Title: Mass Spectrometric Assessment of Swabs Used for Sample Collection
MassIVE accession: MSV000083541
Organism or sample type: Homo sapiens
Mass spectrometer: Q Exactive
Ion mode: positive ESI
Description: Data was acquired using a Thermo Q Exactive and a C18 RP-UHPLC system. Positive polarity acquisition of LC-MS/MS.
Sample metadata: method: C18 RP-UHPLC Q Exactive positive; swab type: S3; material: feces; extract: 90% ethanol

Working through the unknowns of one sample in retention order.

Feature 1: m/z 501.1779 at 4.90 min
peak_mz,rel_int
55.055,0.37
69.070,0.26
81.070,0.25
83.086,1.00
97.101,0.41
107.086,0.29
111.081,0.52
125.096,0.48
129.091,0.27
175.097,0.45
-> Candidate ion formulas, none certain: C23H33O10S+ 0.71. Assuming C23H33O10S+: assigned ions: 175.097 C8H15O4+, 129.091 C7H13O2+, 111.081 C7H11O+, 107.086 C8H11+, 97.101 C7H13+, 83.086 C6H11+, 81.070 C6H9+, 69.070 C5H9+, 55.055 C4H7+.

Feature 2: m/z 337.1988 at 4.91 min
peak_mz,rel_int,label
81.070,0.05,C6H9+
93.070,0.04,C7H9+
95.086,0.05,C7H11+
107.085,0.04,C8H11+
135.080,0.04,C9H11O+
149.096,0.04,C10H13O+ (C7H17NaO4 lost)
291.196,0.04,
301.179,0.04,
319.189,0.03,C17H28NaO4+ (H2O lost)
337.199,1.00,C17H30NaO5+ precursor
-> Ion formula probably C17H30NaO5+. This ion alone may not settle the call. Confidence 0.74.

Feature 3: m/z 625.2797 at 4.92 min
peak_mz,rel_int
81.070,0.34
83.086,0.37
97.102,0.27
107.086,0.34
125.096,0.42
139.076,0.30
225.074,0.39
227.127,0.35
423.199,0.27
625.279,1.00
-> By mass alone: 139.076 C8H11O2+, 107.086 C8H11+, 97.102 C7H13+, 83.086 C6H11+, 81.070 C6H9+.

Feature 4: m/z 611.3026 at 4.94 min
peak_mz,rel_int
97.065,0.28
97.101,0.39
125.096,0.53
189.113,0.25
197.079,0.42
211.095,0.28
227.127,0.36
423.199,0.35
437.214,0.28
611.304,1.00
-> By mass alone: 97.101 C7H13+, 97.065 C6H9O+. Candidate ion formulas, none certain: C29H48NaO12+ 0.20.

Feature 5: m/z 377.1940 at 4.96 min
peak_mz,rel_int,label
81.070,0.03,C6H9+
93.070,0.03,C7H9+
99.044,0.03,C5H7O2+
107.086,0.04,C8H11+
125.096,0.05,
127.112,0.03,C8H15O+
149.096,0.03,C10H13O+
189.089,0.12,C10H14NaO2+ (C9H16O4 lost)
211.094,0.23,C9H16NaO4+ (C10H14O2 lost)
377.193,1.00,C19H30NaO6+ precursor
-> [M+Na]+ of C19H30O6; a weak lead is CC(=O)OC1C(O)C(C)(O)C(C=CC(=O)O)C2(C)CCCC(C)(C)C12 or something close to it. This scan alone may not settle the call. Confidence 0.69.
Structure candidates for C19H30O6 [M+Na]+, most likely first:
  0.38 CC(=O)OC1C(O)C(C)(O)C(C=CC(=O)O)C2(C)CCCC(C)(C)C12
  0.62 something else

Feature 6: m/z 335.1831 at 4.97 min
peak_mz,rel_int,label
81.070,0.01,C6H9+
93.070,0.01,C7H9+
95.086,0.01,C7H11+
107.086,0.01,C8H11+
109.102,0.01,C8H13+
147.117,0.01,C11H15+ (C6H13NaO5 lost)
211.095,0.02,C9H16NaO4+ (C8H12O lost)
271.208,0.01,
317.210,0.02,
335.184,1.00,C17H28NaO5+ precursor
-> Ion formula probably C17H28NaO5+. This ion alone may not settle the call. Confidence 0.80.

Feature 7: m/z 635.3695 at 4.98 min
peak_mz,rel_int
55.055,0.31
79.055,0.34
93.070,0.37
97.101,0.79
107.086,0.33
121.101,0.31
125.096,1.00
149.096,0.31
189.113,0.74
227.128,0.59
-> By mass alone: 149.096 C10H13O+, 107.086 C8H11+, 97.101 C7H13+, 93.070 C7H9+, 79.055 C6H7+, 55.055 C4H7+. Candidate ion formulas, none certain: C35H56O8P+ 0.30.

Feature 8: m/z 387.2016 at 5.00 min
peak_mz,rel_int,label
55.055,0.39,C4H7+
69.070,0.64,C5H9+
83.086,0.85,C6H11+
97.101,1.00,C7H13+
111.081,0.34,C7H11O+
125.096,0.96,
143.071,0.89,C7H11O3+
175.097,0.38,C8H15O4+
189.112,0.57,C9H17O4+ (C10H14O4 lost)
227.128,0.36,C12H19O4+ (C7H12O4 lost)
-> C19H31O8+; most likely C19H30O8 as [M+H]+. No structure assigned. Confidence 0.79.

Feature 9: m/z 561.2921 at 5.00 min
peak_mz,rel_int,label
59.050,0.41,C3H7O+
83.086,0.63,C6H11+
95.086,0.41,C7H11+
97.101,0.56,C7H13+
111.081,0.40,C7H11O+
125.096,0.69,
143.071,0.54,C7H11O3+
175.097,0.53,C8H15O4+
213.113,1.00,C11H17O4+
227.128,0.86,C12H19O4+
-> Ion formula probably C27H45O12+.

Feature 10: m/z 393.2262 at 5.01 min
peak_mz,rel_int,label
81.070,0.25,C6H9+
93.070,0.23,C7H9+
95.086,0.25,C7H11+
99.044,0.27,C5H7O2+
107.086,0.27,C8H11+
123.081,0.26,C8H11O+
125.096,0.22,
205.122,0.26,C13H17O2+ (C7H17NaO4 lost)
223.134,0.23,C13H19O3+ (C7H15NaO3 lost)
393.225,1.00,C20H34NaO6+ precursor
-> C20H34NaO6+; most likely C20H34O6 as [M+Na]+. No structure assigned. Confidence 0.74.

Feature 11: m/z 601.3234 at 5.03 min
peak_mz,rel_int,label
81.070,0.35,C6H9+
83.086,0.30,C6H11+
95.086,0.39,C7H11+
97.101,0.84,C7H13+
107.086,0.35,C8H11+
123.081,0.76,C8H11O+
125.096,1.00,
151.076,0.61,C9H11O2+
189.113,0.69,C9H17O4+
227.128,0.84,C12H19O4+
-> Ion formula probably C30H49O12+. This ion alone may not settle the call. Confidence 0.75.

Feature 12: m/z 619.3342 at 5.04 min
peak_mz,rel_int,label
79.055,0.18,C6H7+
95.086,0.24,C7H11+
97.101,0.44,C7H13+
107.086,0.22,C8H11+
123.081,0.46,C8H11O+
125.096,0.64,
151.076,0.41,C9H11O2+
189.112,0.45,C9H17O4+
227.128,1.00,C12H19O4+
245.138,0.27,C12H21O5+
-> Ion formula probably C30H51O13+.

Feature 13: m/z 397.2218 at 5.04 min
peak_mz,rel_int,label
55.055,0.22,C4H7+
67.055,0.29,C5H7+
81.070,0.26,C6H9+
83.086,0.25,C6H11+
97.101,0.76,C7H13+
107.086,0.29,C8H11+
125.096,1.00,
189.112,0.77,C9H17O4+
227.128,0.33,C12H19O4+ (C9H14O3 lost)
397.221,0.64,C21H33O7+ precursor
-> Ion formula probably C21H33O7+. This ion alone may not settle the call. Confidence 0.87.

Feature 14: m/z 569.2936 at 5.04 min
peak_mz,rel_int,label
83.086,0.29,C6H11+
97.101,0.18,C7H13+
111.080,0.14,C7H11O+
125.096,0.24,
197.079,0.20,C8H14NaO4+
213.112,0.15,C11H17O4+
227.128,0.13,C12H19O4+
381.189,0.12,C18H30NaO7+ (C9H16O4 lost)
395.205,0.23,C19H32NaO7+ (C8H14O4 lost)
569.292,1.00,C27H46NaO11+ precursor
-> Ion formula probably C27H46NaO11+. Confidence 0.57.

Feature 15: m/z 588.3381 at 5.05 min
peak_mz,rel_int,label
83.086,0.41,C6H11+
97.101,0.49,C7H13+
111.081,0.40,C7H11O+
125.096,0.66,
139.076,0.65,C8H11O2+
156.102,0.80,C8H14NO2+
170.118,1.00,C9H16NO2+
174.113,0.55,C8H16NO3+
189.112,0.40,C9H17O4+
227.127,0.87,C12H19O4+
-> Ion formula probably C29H50NO11+. Confidence 0.59.

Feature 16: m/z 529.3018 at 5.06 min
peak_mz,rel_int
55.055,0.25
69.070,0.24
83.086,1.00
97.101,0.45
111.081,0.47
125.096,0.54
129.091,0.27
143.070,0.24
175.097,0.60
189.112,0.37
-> Candidate ion formulas, none certain: C27H45O10+ 0.51; C28H41N4O6+ 0.21; C28H49O5S2+ 0.09. Assuming C27H45O10+: main product ions: 189.112 C9H17O4+, 175.097 C8H15O4+, 143.070 C7H11O3+, 129.091 C7H13O2+, 111.081 C7H11O+, 97.101 C7H13+, 83.086 C6H11+, 69.070 C5H9+, 55.055 C4H7+.

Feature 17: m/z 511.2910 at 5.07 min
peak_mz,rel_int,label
55.055,0.33,C4H7+
83.086,0.95,C6H11+
97.101,0.66,C7H13+
111.081,0.50,C7H11O+
125.096,1.00,
139.075,0.32,C8H11O2+
143.071,0.39,C7H11O3+
175.097,0.67,C8H15O4+
189.112,0.70,C9H17O4+
227.128,0.39,C12H19O4+
-> Ion formula probably C27H43O9+. Confidence 0.59.

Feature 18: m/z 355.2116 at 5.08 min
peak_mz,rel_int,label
81.070,0.56,C6H9+
83.086,0.89,C6H11+
95.086,0.58,C7H11+
97.101,0.73,C7H13+
107.086,0.87,C8H11+
109.102,0.55,C8H13+
111.081,0.56,C7H11O+
125.096,1.00,
189.112,0.64,C9H17O4+ (C10H14O2 lost)
355.210,0.63,C19H31O6+ precursor
-> Ion formula probably C19H31O6+. Confidence 0.88.

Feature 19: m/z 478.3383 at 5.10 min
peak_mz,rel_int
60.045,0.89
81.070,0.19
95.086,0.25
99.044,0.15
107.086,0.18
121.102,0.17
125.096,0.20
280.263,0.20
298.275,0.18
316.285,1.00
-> Precursor loses C6H10O5 to 316.285, C6H12O6 to 298.275. By mass alone: 107.086 C8H11+, 99.044 C5H7O2+, 95.086 C7H11+, 81.070 C6H9+, 60.045 C2H6NO+. Candidate ion formulas, none certain: C24H48NO8+ 0.32.

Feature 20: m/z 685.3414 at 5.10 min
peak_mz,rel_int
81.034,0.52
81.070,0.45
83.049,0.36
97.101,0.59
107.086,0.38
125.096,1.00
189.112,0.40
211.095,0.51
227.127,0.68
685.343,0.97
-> By mass alone: 107.086 C8H11+, 97.101 C7H13+, 83.049 C5H7O+, 81.070 C6H9+, 81.034 C5H5O+. Candidate ion formulas, none certain: C32H54NaO14+ 0.16.

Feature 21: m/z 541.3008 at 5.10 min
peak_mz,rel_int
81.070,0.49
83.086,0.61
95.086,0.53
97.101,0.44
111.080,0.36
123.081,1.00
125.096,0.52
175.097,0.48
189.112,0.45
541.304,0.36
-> Candidate ion formulas, none certain: C28H45O10+ 0.88. Assuming C28H45O10+: peaks explained: 189.112 C9H17O4+, 175.097 C8H15O4+, 123.081 C8H11O+, 111.080 C7H11O+, 97.101 C7H13+, 95.086 C7H11+, 83.086 C6H11+, 81.070 C6H9+.

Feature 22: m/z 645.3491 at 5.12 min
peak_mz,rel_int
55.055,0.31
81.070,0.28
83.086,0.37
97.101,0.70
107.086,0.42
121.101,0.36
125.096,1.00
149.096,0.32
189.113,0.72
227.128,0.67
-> By mass alone: 149.096 C10H13O+, 107.086 C8H11+, 97.101 C7H13+, 83.086 C6H11+, 81.070 C6H9+, 55.055 C4H7+. Candidate ion formulas, none certain: C32H53O13+ 0.27.

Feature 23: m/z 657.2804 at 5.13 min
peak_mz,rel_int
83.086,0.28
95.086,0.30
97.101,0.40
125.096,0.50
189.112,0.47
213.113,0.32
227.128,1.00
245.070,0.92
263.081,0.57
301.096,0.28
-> By mass alone: 97.101 C7H13+, 95.086 C7H11+, 83.086 C6H11+. Candidate ion formulas, none certain: C28H51O13P2+ 0.10.

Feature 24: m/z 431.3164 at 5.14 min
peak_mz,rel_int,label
67.055,0.33,C5H7+
81.070,0.34,C6H9+
83.086,0.61,C6H11+
95.086,1.00,C7H11+
97.101,0.54,C7H13+
107.086,0.32,C8H11+
109.101,0.37,C8H13+
125.096,0.67,
159.102,0.38,C8H15O3+
189.112,0.40,C9H17O4+
-> C27H43O4+; most likely C27H42O4 as [M+H]+. No structure assigned. Confidence 0.80.

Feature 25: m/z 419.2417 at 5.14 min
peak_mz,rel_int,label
81.070,0.11,C6H9+
86.060,0.18,
95.086,0.10,C7H11+
97.065,0.07,C6H9O+
107.086,0.07,C8H11+
109.065,0.07,C7H9O+
109.102,0.09,C8H13+
125.097,0.07,
133.101,0.07,C10H13+
419.243,1.00,C22H36NaO6+ precursor
-> C22H36NaO6+; most likely C22H36O6 as [M+Na]+. No structure assigned. This scan alone may not settle the call. Confidence 0.71.

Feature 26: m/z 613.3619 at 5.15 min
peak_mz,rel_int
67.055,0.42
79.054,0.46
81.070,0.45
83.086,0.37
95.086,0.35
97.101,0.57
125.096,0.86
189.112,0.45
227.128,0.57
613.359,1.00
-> By mass alone: 97.101 C7H13+, 95.086 C7H11+, 83.086 C6H11+, 81.070 C6H9+, 79.054 C6H7+, 67.055 C5H7+.

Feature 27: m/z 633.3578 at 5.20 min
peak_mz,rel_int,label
83.086,0.41,C6H11+
97.101,0.39,C7H13+
107.086,0.35,C8H11+
125.096,0.64,
133.101,0.52,C10H13+
151.112,0.31,C10H15O+
189.112,0.40,C9H17O4+
213.112,0.65,C11H17O4+
227.128,1.00,C12H19O4+
462.321,0.36,C27H44NO5+ (C3H9NO7 lost)
-> Ion formula probably C30H53N2O12+. This ion alone may not settle the call. Confidence 0.88.

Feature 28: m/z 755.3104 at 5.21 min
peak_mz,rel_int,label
79.054,0.51,C6H7+
91.054,0.69,C7H7+
93.070,0.62,C7H9+
95.049,0.92,C6H7O+
105.070,0.52,C8H9+
117.070,0.45,C9H9+
131.086,0.61,C10H11+
169.102,0.44,C13H13+
195.117,0.91,C15H15+
253.159,1.00,C18H21O+
-> Ion formula probably C34H52NaO17+. This ion alone may not settle the call. Confidence 0.73.

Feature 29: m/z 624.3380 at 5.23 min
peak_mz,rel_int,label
79.055,0.35,C6H7+
97.101,0.57,C7H13+
107.086,0.39,C8H11+
125.096,0.82,
189.112,0.53,C9H17O4+
210.110,0.96,
211.095,0.35,
213.112,0.52,C11H17O4+
227.128,0.76,C12H19O4+
624.338,1.00,C32H50NO11+ precursor
-> Ion formula probably C32H50NO11+. Confidence 0.57.

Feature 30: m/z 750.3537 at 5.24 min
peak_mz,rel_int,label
91.054,0.28,C7H7+
93.070,0.27,C7H9+
95.049,1.00,C6H7O+
117.070,0.21,C9H9+
131.086,0.25,C10H11+
169.101,0.30,C13H13+
195.117,0.61,C15H15+
211.148,0.34,C16H19+
253.159,0.94,C18H21O+
313.180,0.61,C20H25O3+
-> C34H56NO17+; most likely C34H52O17 as [M+NH4]+. No structure assigned. Confidence 0.75.
